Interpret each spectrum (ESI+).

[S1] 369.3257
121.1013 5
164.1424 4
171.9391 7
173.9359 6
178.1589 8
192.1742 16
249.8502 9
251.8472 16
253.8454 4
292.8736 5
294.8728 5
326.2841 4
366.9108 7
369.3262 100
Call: The ion is C25H41N2+. This scan alone may not settle the call. Elutes at 6.9 min.

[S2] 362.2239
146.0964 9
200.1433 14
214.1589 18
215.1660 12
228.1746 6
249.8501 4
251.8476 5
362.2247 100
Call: Low-mass fragments fit 146.0964 C10H12N+. Tentative formulas, best first: C21H33NO2P+ (score 0.37, explains 80%); C23H28N3O+ (score 0.24, explains 80%). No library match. Elutes at 6.9 min.

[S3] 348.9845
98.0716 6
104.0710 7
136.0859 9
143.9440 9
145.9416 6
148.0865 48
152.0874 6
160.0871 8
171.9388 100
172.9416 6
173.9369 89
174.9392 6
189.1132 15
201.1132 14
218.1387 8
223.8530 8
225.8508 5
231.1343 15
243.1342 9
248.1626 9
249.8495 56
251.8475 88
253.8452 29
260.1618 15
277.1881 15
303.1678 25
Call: Low-mass fragments fit 148.0865 C8H10N3+, 104.0710 C4H10NO2+. No confident formula. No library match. Elutes at 6.9 min.

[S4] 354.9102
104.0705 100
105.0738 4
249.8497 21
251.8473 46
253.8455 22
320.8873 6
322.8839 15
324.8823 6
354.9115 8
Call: Reads as inorganic or metal-containing ion. Elutes at 6.9 min.

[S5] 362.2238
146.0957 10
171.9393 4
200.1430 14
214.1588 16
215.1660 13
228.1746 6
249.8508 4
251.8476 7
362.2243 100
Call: Low-mass fragments fit 146.0957 C10H12N+. Tentative formulas, best first: C21H33NO2P+ (score 0.45, explains 73%); C23H28N3O+ (score 0.33, explains 73%). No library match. Elutes at 6.9 min.

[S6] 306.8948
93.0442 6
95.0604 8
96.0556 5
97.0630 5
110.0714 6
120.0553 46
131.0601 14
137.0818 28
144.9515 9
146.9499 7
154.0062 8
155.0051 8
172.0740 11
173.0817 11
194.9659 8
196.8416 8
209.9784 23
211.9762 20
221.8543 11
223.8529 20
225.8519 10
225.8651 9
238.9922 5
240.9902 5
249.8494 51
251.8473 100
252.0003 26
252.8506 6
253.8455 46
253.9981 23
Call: Low-mass fragments fit 96.0556 C4H6N3+, 95.0604 C5H7N2+, 93.0442 C5H5N2+. No confident formula. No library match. Elutes at 7.0 min.

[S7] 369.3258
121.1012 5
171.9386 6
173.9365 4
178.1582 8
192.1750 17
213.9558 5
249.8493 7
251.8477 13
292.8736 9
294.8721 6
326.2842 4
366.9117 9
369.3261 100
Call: The ion is C25H41N2+. This scan alone may not settle the call. Elutes at 6.8 min.

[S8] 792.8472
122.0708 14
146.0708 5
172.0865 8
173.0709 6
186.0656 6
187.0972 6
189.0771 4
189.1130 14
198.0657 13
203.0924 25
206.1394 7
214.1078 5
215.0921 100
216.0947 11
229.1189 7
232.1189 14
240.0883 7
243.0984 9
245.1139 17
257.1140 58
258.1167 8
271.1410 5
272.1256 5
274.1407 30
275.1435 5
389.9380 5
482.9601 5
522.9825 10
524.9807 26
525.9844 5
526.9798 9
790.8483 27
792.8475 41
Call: Low-mass fragments fit 172.0865 C10H10N3+, 146.0708 C8H8N3+, 122.0708 C6H8N3+. No confident formula. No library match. Elutes at 6.8 min.

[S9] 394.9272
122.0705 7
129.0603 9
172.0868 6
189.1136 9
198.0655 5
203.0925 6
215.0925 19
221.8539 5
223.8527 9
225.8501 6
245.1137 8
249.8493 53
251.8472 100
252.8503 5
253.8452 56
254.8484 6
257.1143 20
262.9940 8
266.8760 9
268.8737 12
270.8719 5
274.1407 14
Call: Low-mass fragments fit 172.0868 C10H10N3+, 122.0705 C6H8N3+. No confident formula. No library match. Elutes at 6.9 min.

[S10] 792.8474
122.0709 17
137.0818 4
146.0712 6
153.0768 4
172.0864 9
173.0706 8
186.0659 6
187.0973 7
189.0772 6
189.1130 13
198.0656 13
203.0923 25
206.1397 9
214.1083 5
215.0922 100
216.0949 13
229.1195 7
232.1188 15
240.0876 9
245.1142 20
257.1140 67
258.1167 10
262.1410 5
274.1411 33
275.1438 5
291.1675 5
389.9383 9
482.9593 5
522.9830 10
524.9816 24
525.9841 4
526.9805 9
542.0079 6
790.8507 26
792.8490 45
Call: Low-mass fragments fit 172.0864 C10H10N3+, 146.0712 C8H8N3+, 122.0709 C6H8N3+. No confident formula. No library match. Elutes at 6.7 min.

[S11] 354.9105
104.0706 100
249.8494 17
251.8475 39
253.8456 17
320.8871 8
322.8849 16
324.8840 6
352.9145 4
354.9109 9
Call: Reads as inorganic or metal-containing ion. Elutes at 6.8 min.

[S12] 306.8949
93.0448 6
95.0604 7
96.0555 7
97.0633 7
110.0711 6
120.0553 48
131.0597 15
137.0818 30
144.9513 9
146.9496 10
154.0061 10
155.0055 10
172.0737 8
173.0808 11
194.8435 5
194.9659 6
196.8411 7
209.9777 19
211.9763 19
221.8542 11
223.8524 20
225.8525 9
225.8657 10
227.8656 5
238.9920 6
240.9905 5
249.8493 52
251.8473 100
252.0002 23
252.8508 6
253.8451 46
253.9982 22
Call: Low-mass fragments fit 96.0555 C4H6N3+, 95.0604 C5H7N2+, 93.0448 C5H5N2+. No confident formula. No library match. Elutes at 6.9 min.

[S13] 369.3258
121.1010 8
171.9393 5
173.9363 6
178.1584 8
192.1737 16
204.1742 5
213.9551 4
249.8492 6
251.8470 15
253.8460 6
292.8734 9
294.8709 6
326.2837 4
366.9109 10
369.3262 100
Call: The ion is C25H41N2+. This scan alone may not settle the call. Elutes at 6.8 min.

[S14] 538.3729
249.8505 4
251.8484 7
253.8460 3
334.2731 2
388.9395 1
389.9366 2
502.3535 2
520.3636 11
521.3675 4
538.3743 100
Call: Losses from the precursor: H2O to 520.3636, 2 H2O to 502.3535. No confident formula. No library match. Elutes at 6.9 min.

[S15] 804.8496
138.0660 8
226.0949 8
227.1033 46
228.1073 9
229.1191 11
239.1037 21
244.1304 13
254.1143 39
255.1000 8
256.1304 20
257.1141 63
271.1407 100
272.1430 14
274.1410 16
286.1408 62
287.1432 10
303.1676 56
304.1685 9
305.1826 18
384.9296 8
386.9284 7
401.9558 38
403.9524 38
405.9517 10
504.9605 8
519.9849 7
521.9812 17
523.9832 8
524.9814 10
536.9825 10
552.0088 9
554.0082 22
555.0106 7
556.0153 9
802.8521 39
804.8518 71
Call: Low-mass fragments fit 138.0660 C6H8N3O+. No confident formula. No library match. Elutes at 6.9 min.

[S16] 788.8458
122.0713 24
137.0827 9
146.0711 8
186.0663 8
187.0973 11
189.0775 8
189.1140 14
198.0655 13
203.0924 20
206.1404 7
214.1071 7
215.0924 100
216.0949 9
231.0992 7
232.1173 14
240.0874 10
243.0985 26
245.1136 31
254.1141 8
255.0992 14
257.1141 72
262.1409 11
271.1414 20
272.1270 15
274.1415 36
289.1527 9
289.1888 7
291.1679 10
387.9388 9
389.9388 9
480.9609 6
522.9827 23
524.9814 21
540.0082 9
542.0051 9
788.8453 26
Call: Low-mass fragments fit 146.0711 C8H8N3+, 122.0713 C6H8N3+. No confident formula. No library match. Elutes at 6.9 min.

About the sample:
Source: Agelas (sponge)
Setting: Solomon Islands
Material: frozen sponge tissue
Method: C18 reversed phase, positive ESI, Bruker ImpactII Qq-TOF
Extract: dichloromethane-methanol (1:1)
Dataset: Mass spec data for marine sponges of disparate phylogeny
